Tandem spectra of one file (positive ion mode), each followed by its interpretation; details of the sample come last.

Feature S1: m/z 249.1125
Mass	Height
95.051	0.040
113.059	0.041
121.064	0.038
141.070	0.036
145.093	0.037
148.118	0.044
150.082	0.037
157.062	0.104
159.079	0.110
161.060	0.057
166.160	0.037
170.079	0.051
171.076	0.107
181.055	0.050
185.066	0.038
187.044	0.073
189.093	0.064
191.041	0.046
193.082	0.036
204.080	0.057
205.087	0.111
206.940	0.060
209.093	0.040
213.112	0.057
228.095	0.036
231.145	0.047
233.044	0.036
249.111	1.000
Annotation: Best ion formula, uncertain: C14H17O4+. A better scan would help confirm this. Observed at 2.6 min.

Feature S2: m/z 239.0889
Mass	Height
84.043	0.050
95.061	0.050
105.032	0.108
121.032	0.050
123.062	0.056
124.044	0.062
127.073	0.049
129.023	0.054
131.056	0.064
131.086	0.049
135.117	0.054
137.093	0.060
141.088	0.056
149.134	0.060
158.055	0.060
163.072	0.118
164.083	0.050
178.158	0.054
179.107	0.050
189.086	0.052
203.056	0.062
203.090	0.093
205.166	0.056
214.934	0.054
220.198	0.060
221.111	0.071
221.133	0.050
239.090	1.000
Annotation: Best ion formula, uncertain: C10H16NaO5+. This ion alone may not settle the call. Observed at 2.6 min.

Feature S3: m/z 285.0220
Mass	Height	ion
92.050	0.187	C6H6N+ loss of C4H4ClN3O2S
108.044	0.159	C6H6NO+ loss of C4H4ClN3OS
156.011	1.000	C6H6NO2S+ loss of C4H4ClN3
157.016	0.080
283.153	0.094
285.020	0.498	C10H10ClN4O2S+ precursor
Annotation: [M+H]+ of C10H9ClN4O2S, probably Sulfachloropyridazine, Nc1ccc(S(=O)(=O)Nc2ccc(Cl)nn2)cc1. Likely class: Benzene and substituted derivatives. Observed at 2.6 min.
Candidates for C10H9ClN4O2S [M+H]+, with the chance of each: Sulfachloropyridazine, Nc1ccc(S(=O)(=O)Nc2ccc(Cl)nn2)cc1 88% | Sulfaclozine, Nc1ccc(S(=O)(=O)Nc2cncc(Cl)n2)cc1 4% | none of these 8%

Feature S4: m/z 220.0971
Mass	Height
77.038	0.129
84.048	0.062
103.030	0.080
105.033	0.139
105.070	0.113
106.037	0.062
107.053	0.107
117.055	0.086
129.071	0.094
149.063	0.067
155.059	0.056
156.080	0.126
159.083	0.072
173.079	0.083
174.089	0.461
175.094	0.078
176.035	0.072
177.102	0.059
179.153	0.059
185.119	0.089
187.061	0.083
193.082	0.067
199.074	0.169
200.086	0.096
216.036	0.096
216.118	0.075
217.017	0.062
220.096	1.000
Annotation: Best ion formula, uncertain: C12H14NO3+. Observed at 2.6 min.

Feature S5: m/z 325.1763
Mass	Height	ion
83.086	0.070	C6H11+
124.074	0.094
126.090	0.210	C7H12NO+ loss of C9H13NO4
136.073	0.198
137.081	0.076	C5H13O4+ loss of C11H12N2O
163.983	0.065
164.071	1.000	C9H10NO2+ loss of C7H15NO3
165.074	0.154
167.071	0.053	C9H11O3+ loss of C7H14N2O2
182.081	0.946	C9H12NO3+ loss of C7H13NO2
183.085	0.128
267.155	0.059
289.150	0.043
323.147	0.121
323.189	0.058
Annotation: C16H25N2O5+; most likely C16H24N2O5 as [M+H]+. No structure assigned. A better scan would help confirm this. Observed at 2.6 min.

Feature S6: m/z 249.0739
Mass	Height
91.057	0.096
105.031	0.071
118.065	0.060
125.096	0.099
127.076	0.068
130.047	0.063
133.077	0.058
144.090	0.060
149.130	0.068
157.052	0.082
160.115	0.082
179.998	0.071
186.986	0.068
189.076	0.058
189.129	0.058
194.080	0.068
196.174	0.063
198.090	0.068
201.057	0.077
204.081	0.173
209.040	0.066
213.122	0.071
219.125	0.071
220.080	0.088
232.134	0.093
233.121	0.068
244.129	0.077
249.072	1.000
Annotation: Best ion formula, uncertain: C11H14NaO5+. A better scan would help confirm this. Observed at 2.6 min.

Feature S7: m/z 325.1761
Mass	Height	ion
124.075	0.056	C7H10NO+
126.090	0.078	C7H12NO+ loss of C9H13NO4
136.074	0.289
164.070	0.625	C9H10NO2+ loss of C7H15NO3
165.074	0.080
182.081	1.000	C9H12NO3+ loss of C7H13NO2
183.082	0.110
307.154	0.045
323.150	0.044
Annotation: C16H25N2O5+; most likely C16H24N2O5 as [M+H]+. No structure assigned. A better scan would help confirm this. Observed at 2.6 min.

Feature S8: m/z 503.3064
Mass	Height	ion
87.044	0.127	C4H7O2+
89.060	1.000	C4H9O2+
90.063	0.072
129.100	0.075
131.073	0.202
133.086	0.771	C6H13O3+
134.089	0.090
141.100	0.071
177.112	0.562	C8H17O4+
221.138	0.273	C10H21O5+
239.147	0.095
249.087	0.054
260.146	0.067
265.167	0.072
267.153	0.070
274.046	0.059
289.075	0.054
305.149	0.062
315.133	0.076
320.193	0.054
327.202	0.059	C14H31O8+ loss of C8H16O4
346.230	0.068
430.224	0.054
459.287	0.058
500.775	0.066
501.141	0.059
501.225	0.056
503.305	0.561	C22H47O12+ precursor
Annotation: [M+H]+ of C22H46O12, probably undecaethylene glycol, OCCOCCOCCOCCOCCOCCOCCOCCOCCOCCOCCO. Likely class: Organooxygen compounds. A better scan would help confirm this. Observed at 2.6 min.
Candidates for C22H46O12 [M+H]+, with the chance of each: undecaethylene glycol, OCCOCCOCCOCCOCCOCCOCCOCCOCCOCCOCCO 78% | none of these 22%

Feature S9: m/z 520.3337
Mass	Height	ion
87.045	0.058	C4H7O2+
89.060	0.171	C4H9O2+
131.071	0.034
133.087	0.281
177.114	0.104	C11H15NO+•
221.137	0.079
261.109	0.035
265.141	0.033
267.157	0.059
268.076	0.040
281.138	0.033	C15H21O5+
283.178	0.033
291.122	0.053
309.159	0.042
327.203	0.050
337.108	0.092
450.116	0.033
503.245	0.035
503.306	0.813	C22H47O12+ loss of NH3
504.313	0.133
507.513	0.051
518.162	0.033
518.230	0.035
520.334	1.000	C22H50NO12+ precursor
Annotation: [M+NH4]+ of C22H46O12, probably undecaethylene glycol, OCCOCCOCCOCCOCCOCCOCCOCCOCCOCCOCCO. A better scan would help confirm this. Observed at 2.7 min.
Candidates for C22H46O12 [M+NH4]+, with the chance of each: undecaethylene glycol, OCCOCCOCCOCCOCCOCCOCCOCCOCCOCCOCCO 85% | none of these 15%

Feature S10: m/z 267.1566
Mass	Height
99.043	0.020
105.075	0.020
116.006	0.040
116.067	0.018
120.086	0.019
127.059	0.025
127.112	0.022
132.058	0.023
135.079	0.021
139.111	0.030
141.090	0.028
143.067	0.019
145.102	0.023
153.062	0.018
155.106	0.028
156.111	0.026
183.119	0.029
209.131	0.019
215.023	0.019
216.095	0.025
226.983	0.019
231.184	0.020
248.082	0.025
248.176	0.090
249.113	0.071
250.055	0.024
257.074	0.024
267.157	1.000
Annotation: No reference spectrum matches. Formula: undetermined. Low-mass fragments fit 127.112 C8H15O+. Observed at 2.7 min.

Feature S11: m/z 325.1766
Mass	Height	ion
83.087	0.056
126.091	1.000	C7H12NO+ loss of C9H13NO4
127.092	0.095
136.076	0.075	C8H10NO+ loss of C8H15NO4
137.072	0.044
164.072	0.054
182.082	0.150	C9H12NO3+ loss of C7H13NO2
183.067	0.067
200.093	0.288
278.140	0.046
305.137	0.045
308.149	0.078	C16H22NO5+ loss of NH3
309.149	0.041
323.147	0.382
323.192	0.043
325.173	0.212	C16H25N2O5+ precursor
Annotation: C16H25N2O5+; most likely C16H24N2O5 as [M+H]+. No structure assigned. A better scan would help confirm this. Observed at 2.7 min.

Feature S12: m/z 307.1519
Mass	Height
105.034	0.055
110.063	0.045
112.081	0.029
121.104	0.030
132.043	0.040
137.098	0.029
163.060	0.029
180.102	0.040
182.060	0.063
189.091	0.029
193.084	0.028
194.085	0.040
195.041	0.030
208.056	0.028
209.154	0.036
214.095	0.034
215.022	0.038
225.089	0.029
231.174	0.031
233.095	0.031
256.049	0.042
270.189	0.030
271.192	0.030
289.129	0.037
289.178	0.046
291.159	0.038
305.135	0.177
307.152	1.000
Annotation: Best ion formula, uncertain: C15H24NaO5+. Observed at 2.7 min.

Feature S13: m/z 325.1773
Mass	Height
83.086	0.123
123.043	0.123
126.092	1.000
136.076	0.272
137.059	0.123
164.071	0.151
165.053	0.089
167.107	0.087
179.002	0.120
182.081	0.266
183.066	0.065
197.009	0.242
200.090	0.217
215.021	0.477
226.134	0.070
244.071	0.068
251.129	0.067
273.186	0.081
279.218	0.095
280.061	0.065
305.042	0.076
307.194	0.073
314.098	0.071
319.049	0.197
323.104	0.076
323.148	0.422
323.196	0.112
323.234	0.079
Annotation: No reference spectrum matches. Formula: undetermined. Low-mass fragments fit 136.076 C8H10NO+, 83.086 C6H11+. Observed at 2.7 min.

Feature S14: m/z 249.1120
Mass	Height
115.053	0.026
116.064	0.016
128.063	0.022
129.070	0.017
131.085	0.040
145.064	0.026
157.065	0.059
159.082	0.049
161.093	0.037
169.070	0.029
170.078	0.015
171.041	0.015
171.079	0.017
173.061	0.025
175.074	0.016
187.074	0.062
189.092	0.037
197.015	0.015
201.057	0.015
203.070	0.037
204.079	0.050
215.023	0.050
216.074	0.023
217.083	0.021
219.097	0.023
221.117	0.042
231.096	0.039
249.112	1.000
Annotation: Ion formula C14H17O4+; adduct and structure open. A better scan would help confirm this. Observed at 2.7 min.

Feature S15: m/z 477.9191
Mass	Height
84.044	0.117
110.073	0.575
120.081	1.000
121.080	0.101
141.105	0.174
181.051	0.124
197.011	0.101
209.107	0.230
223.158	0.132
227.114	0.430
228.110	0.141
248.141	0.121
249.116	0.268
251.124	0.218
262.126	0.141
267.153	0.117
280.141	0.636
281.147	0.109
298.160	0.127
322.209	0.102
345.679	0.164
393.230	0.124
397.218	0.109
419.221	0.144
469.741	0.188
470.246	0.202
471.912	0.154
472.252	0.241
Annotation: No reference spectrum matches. Formula: undetermined. Low-mass fragments fit 120.081 C8H10N+, 84.044 C4H6NO+. Observed at 2.7 min.

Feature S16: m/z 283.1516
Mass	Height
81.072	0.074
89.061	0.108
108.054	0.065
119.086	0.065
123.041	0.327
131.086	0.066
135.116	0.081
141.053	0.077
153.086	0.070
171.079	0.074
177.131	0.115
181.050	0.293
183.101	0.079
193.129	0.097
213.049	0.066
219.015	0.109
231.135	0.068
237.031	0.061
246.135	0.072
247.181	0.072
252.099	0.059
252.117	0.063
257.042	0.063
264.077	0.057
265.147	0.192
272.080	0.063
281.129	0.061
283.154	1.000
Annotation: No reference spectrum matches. Formula: undetermined. Low-mass fragments fit 131.086 C10H11+, 119.086 C9H11+. Observed at 2.7 min.

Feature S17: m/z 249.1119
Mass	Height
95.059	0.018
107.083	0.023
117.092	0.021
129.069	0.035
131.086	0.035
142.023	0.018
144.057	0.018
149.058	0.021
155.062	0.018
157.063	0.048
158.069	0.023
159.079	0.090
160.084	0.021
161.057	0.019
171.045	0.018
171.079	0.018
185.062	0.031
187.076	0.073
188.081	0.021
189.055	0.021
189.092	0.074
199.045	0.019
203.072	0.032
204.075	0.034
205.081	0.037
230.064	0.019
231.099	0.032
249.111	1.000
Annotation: Ion formula C14H17O4+; adduct and structure open. Observed at 2.7 min.

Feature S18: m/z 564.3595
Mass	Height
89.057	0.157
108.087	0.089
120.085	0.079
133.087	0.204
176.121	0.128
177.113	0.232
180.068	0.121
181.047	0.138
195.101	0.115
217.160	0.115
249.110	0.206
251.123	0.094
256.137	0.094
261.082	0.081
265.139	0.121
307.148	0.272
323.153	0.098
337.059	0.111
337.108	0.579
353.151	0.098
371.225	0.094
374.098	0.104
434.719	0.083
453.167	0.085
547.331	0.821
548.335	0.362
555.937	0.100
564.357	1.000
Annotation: Ion formula C24H54NO13+; adduct and structure open. A better scan would help confirm this. Observed at 2.8 min.

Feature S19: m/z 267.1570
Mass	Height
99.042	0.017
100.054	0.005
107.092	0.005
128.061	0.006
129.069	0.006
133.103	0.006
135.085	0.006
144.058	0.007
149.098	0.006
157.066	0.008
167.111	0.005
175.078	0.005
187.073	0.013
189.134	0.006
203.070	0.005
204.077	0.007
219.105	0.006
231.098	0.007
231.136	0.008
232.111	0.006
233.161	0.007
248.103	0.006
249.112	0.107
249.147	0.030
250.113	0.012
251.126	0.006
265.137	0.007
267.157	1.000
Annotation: Ion formula C13H24NaO4+; adduct and structure open. Observed at 2.8 min.

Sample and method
Species: Homo sapiens
Acquired on: maXis
Study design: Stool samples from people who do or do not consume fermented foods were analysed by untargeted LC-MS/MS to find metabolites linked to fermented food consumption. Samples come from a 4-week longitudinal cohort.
Material: feces
Data set: Danone fermentation study
